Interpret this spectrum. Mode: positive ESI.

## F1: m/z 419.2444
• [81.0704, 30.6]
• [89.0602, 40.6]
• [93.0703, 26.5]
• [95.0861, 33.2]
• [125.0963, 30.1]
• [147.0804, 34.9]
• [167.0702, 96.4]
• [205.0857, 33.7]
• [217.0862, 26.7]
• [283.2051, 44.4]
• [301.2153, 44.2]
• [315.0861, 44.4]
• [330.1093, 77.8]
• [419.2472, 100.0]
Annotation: Small ions: 125.0963 C8H13O+, 95.0861 C7H11+, 93.0703 C7H9+, 89.0602 C4H9O2+, 81.0704 C6H9+. Commonly read as 89.0602 (polyethylene glycol unit), though other structures fit. RT = 3.5 min

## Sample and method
Source given for the study: environmental samples
Acquired on: Q Exactive
Preparation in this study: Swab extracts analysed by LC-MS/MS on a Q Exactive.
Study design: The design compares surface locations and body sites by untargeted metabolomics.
Area: Driver
Material: car surface swab
Study: MS Human habitat Group 3
Accession: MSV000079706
